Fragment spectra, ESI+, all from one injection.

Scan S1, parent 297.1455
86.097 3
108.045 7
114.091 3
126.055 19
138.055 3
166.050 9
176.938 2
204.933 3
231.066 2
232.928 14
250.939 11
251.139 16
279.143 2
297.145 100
Precursor loses CH2O2 to 251.139. By mass alone: 138.055 C7H8NO2+, 126.055 C6H8NO2+, 114.091 C6H12NO+, 108.045 C6H6NO+, 86.097 C5H12N+. RT = 91 s

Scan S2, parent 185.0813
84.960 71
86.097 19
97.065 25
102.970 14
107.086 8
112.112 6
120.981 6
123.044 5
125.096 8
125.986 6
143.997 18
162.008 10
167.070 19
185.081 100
Precursor loses H2O to 167.070. By mass alone: 125.096 C8H13O+, 123.044 C7H7O2+, 107.086 C8H11+, 97.065 C6H9O+. RT = 102 s

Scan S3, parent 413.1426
120.066 15 C4H10NO3+
136.062 100 C5H6N5+ protonated adenine
162.041 78 C6H4N5O+
281.100 80 C10H13N6O4+
[M+H]+ of C15H20N6O8, probably N6-Threonylcarbamoyladenosine, CC(O)C(NC(=O)Nc1ncnc2c1ncn2C1OC(CO)C(O)C1O)C(=O)O. RT = 101 s.
Chance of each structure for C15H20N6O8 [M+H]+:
  76% N6-Threonylcarbamoyladenosine, CC(O)C(NC(=O)Nc1ncnc2c1ncn2C1OC(CO)C(O)C1O)C(=O)O
  24% other

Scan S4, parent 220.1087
96.044 8 C5H6NO+
105.045 7 C6H5N2+
123.055 6 C6H7N2O+
124.039 11 C6H6NO2+
174.103 100 C10H12N3+
175.087 9 C10H11N2O+
202.098 46 C11H12N3O+
220.109 99 C11H14N3O2+ precursor
[M+H]+ of C11H13N3O2, probably N-(2-oxopiperidin-3-yl)pyridine-2-carboxamide, O=C(NC1CCCNC1=O)c1ccccn1. RT = 112 s.
Chance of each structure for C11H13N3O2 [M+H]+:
  75% N-(2-oxopiperidin-3-yl)pyridine-2-carboxamide, O=C(NC1CCCNC1=O)c1ccccn1
  25% other

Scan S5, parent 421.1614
84.044 19 C4H6NO+
97.029 53 C5H5O2+
120.081 49 C8H10N+
132.081 13 C9H10N+
164.071 15 C9H10NO2+
166.087 61 C9H12NO2+
178.087 18 C10H12NO2+
192.066 82 C10H10NO3+
220.061 10 C11H10NO4+
231.113 53 C13H15N2O2+
277.119 100 C14H17N2O4+
337.176 18 C17H25N2O5+
355.129 37 C19H19N2O5+
385.142 19 C20H21N2O6+
Tentative composition C20H25N2O8+. RT = 109 s

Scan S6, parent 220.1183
90.055 100 C3H8NO2+
98.060 25 C5H8NO+
116.034 14 C4H6NO3+
124.076 11 C7H10NO+
153.018 43
156.081 14
171.029 59
174.091 41
176.107 19
184.076 9
184.097 23 C9H14NO3+
202.086 16
202.107 38 C9H16NO4+
220.118 41 C9H18NO5+ precursor
[M+H]+ of C9H17NO5; probably pantothenic acid, CC(C)(CO)C(O)C(=O)NCCC(=O)O or a near isomer. RT = 42 s.
Chance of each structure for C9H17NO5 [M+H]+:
  49% pantothenic acid, CC(C)(CO)C(O)C(=O)NCCC(=O)O
  3% 3-[(2,5-dihydroxy-4-methylpentanoyl)amino]propanoic acid, CC(CO)CC(O)C(=O)NCCC(=O)O
  48% other

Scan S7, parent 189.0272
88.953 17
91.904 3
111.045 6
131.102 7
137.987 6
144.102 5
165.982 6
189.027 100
Ion formula C7H6N2NaO3+; adduct and structure open. This ion alone may not settle the call. RT = 55 s

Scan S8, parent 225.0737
181.084 100 C8H14NaO3+
207.078 10
207.121 40
225.074 13 C9H14NaO5+ precursor
Likely formula C9H14O5 ([M+Na]+, ion C9H14NaO5+). RT = 93 s.
Chance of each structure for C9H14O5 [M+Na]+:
  6% 3-oxononanedioic acid, O=C(O)CCCCCC(=O)CC(=O)O (in silico)
  5% C=C1OC(=O)OC1(C)CC(OC)OC
  89% other

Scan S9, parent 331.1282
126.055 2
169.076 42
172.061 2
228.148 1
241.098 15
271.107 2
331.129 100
Formula candidates: C17H19N2O5+ (71% of fragment height). The first would be C17H18N2O5 as [M+H]+. If C17H19N2O5+: fragments: 241.098 C14H13N2O2+, 172.061 C7H10NO4+, 169.076 C11H9N2+, 126.055 C6H8NO2+. Precursor loses C6H10O5 to 169.076. RT = 108 s

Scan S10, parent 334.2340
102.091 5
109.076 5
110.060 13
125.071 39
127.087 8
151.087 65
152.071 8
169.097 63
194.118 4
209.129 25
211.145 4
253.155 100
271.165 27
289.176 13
Formula candidates: C15H32N3O5+ (85% of fragment height). Precursor loses C2H7N to 289.176. By mass alone: 127.087 C6H11N2O+, 125.071 C6H9N2O+, 110.060 C6H8NO+, 109.076 C6H9N2+. RT = 64 s

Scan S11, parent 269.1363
110.071 2
180.921 2
207.099 4 C10H16NaO3+
225.110 14 C10H18NaO4+
247.721 2
251.125 12 C12H20NaO4+
269.136 100 C12H22NaO5+ precursor
Tentative composition C12H22NaO5+. RT = 98 s

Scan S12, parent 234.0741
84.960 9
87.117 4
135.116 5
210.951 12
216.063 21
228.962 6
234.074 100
Precursor loses H2O to 216.063. RT = 112 s

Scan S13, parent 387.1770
84.045 16 C4H6NO+
86.097 23 C5H12N+
97.029 46 C5H5O2+
132.102 29 C6H14NO2+
144.102 10 C7H14NO2+
164.071 10 C9H10NO2+
192.066 66 C10H10NO3+
197.129 54 C10H17N2O2+
209.129 10 C11H17N2O2+
220.061 11
243.134 100 C11H19N2O4+
253.119 10 C12H17N2O4+
321.145 32 C16H21N2O5+
351.156 26 C17H23N2O6+
Tentative composition C17H27N2O8+. RT = 93 s

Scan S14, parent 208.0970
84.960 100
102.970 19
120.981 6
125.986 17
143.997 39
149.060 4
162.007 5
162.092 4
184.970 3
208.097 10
Tentative composition C11H14NO3+. May be an in-source fragment. Some main peaks are unassigned, so the spectrum may be mixed. RT = 106 s

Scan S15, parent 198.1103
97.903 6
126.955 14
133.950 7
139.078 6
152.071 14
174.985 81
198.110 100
Ion formula C8H17NNaO3+; adduct and structure open. This ion alone may not settle the call. RT = 78 s

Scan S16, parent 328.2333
85.931 6
86.096 8
89.060 71 C4H9O2+
111.077 5
133.086 55 C6H13O3+
177.112 15 C8H17O4+
203.802 5
239.148 8 C10H23O6+
283.175 100 C12H27O7+
Tentatively CCOCCOCCOCCOCCOCCOCCO (C14H30O7, [M+NH4]+). Likely class: Organooxygen compounds. RT = 92 s.
Chance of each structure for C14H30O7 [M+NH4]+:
  62% CCOCCOCCOCCOCCOCCOCCO
  38% other

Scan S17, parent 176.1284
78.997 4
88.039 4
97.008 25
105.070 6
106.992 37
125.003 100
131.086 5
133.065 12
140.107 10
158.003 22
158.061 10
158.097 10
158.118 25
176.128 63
Likely formula C8H17NO3 ([M+H]+, ion C8H18NO3+). Some main peaks are unassigned, so the spectrum may be mixed. RT = 76 s

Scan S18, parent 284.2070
89.060 63 C4H9O2+
95.900 3
133.086 57 C6H13O3+
151.097 7 C6H15O4+
152.058 5
177.113 7
185.043 4
192.032 7
194.079 4
195.122 4
221.054 3
239.149 100 C10H23O6+
266.102 6
266.139 6
Tentatively 3,6,9,12,15-Pentaoxaheptadecan-1-ol, CCOCCOCCOCCOCCOCCO (C12H26O6, [M+NH4]+). RT = 63 s.
Chance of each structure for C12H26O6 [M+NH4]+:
  53% 3,6,9,12,15-Pentaoxaheptadecan-1-ol, CCOCCOCCOCCOCCOCCO
  47% other

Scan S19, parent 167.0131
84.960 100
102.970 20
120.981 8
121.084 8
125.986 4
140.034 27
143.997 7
Likely calcium adduct ion: CaC5H7N2O2+. RT = 42 s

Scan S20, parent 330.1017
86.060 6 C4H8NO+
86.097 6 C5H12N+
87.044 7 C4H7O2+
104.071 30 C4H10NO2+
126.092 14 C7H12NO+
141.055 5 C7H9O3+
167.034 9 C8H7O4+
167.071 22 C9H11O3+
171.113 4
191.070 7 C11H11O3+
199.108 23
209.081 100 C11H13O4+
241.053 8 C11H13O4S+
312.144 3
Likely formula C14H19NO6S ([M+H]+, ion C14H20NO6S+). RT = 111 s

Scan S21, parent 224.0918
91.054 4 C7H7+ benzyl/tropylium
113.964 4
118.065 100 C8H8N+
120.081 12 C8H10N+ phenylalanine immonium
141.959 4
146.060 4 C9H8NO+
159.969 5
164.071 20 C9H10NO2+
188.071 19 C11H10NO2+
200.972 3
206.081 5 C11H12NO3+
[M+H]+ of C11H13NO4, probably 2-acetamido-3-hydroxy-3-phenylpropanoic acid, CC(=O)NC(C(=O)O)C(O)c1ccccc1. Likely class: Carboxylic acids and derivatives. RT = 64 s.
Chance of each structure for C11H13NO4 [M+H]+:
  74% 2-acetamido-3-hydroxy-3-phenylpropanoic acid, CC(=O)NC(C(=O)O)C(O)c1ccccc1
  3% acetyl (2S)-2-amino-3-hydroxy-3-phenylpropanoate, CC(=O)OC(=O)C(N)C(O)c1ccccc1
  23% other

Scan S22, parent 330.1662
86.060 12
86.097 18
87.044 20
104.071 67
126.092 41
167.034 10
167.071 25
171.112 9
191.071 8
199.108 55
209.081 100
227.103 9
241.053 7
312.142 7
By mass alone: 126.092 C7H12NO+, 104.071 C4H10NO2+, 87.044 C4H7O2+, 86.097 C5H12N+, 86.060 C4H8NO+. Commonly read as 86.097 (leucine or isoleucine immonium), though other structures fit. RT = 113 s

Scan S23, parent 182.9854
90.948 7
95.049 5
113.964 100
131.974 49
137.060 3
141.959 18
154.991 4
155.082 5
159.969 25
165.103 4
Likely inorganic or metal-containing ion. RT = 46 s

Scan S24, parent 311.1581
124.037 1 C4H7NNaO2+
166.085 1
191.079 1
192.100 4 C9H15NNaO2+
209.090 1 C8H14N2NaO3+
210.110 8 C9H17NNaO3+
247.143 2 C12H20N2NaO2+
249.121 3 C11H18N2NaO3+
275.137 16
293.120 1
293.147 26 C13H22N2NaO4+
311.158 100 C13H24N2NaO5+ precursor
Tentative composition C13H24N2NaO5+. RT = 44 s

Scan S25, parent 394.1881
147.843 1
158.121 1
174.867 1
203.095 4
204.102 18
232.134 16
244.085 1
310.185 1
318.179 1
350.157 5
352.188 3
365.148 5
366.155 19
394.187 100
Formula candidates: C20H28NO7+ (66% of fragment height). RT = 103 s

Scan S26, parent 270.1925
86.097 3
98.060 5 C5H8NO+
182.165 2
183.149 23 C10H19N2O+
210.160 2
211.144 76 C11H19N2O2+
253.166 16 C12H21N4O2+
270.193 100 C12H24N5O2+ precursor
Tentatively cyclo(L-Leu-Arg), CC(C)CC1NC(=O)C(CCCNC(=N)N)NC1=O or a related isomer (C12H23N5O2, [M+H]+). Likely class: Carboxylic acids and derivatives. RT = 57 s.
Chance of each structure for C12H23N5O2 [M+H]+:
  36% cyclo(L-Leu-Arg), CC(C)CC1NC(=O)C(CCCNC(=N)N)NC1=O
  8% CCC(C)C1NC(=O)C(CCCNC(=N)N)NC1=O (in silico)
  56% other

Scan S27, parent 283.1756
89.060 100 C4H9O2+
92.068 4
126.990 4
133.086 48 C6H13O3+
177.113 9 C8H17O4+
216.061 7
234.064 7
239.148 5
283.174 13 C12H27O7+ precursor
[M+H]+ of C12H26O7, probably Hexaethylene glycol, OCCOCCOCCOCCOCCOCCO. Likely class: Organooxygen compounds. RT = 90 s.
Chance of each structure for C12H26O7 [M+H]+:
  82% Hexaethylene glycol, OCCOCCOCCOCCOCCOCCO
  18% other

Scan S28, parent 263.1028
91.054 41 C7H7+
104.053 6
116.071 5 C5H10NO2+
120.081 10 C8H10N+
130.065 24 C9H8N+
147.092 5 C9H11N2+
157.076 10 C10H9N2+
158.060 4 C10H8NO+
175.087 58 C10H11N2O+
189.074 5
189.103 4
203.082 68 C11H11N2O2+
245.092 100 C13H13N2O3+
263.103 7 C13H15N2O4+ precursor
Tentatively O=C(O)CC1NC(=O)C(Cc2ccccc2)NC1=O or a related isomer (C13H14N2O4, [M+H]+). Likely class: Carboxylic acids and derivatives. RT = 102 s.
Chance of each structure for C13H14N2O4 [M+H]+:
  65% O=C(O)CC1NC(=O)C(Cc2ccccc2)NC1=O
  6% 6-amino-3-benzyl-1,4-oxazocane-2,5,8-trione, NC1CC(=O)OC(=O)C(Cc2ccccc2)NC1=O
  29% other

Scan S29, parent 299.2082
167.118 3
194.129 12 C10H16N3O+
195.113 89 C10H15N2O2+
212.139 13 C10H18N3O2+
254.150 100 C12H20N3O3+
Tentative composition C14H27N4O3+. RT = 45 s

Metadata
Sample origin: Bacillus subtilis
MS platform: Q Exactive
Data set: Bacillus-Fungus interaction IV
Keywords: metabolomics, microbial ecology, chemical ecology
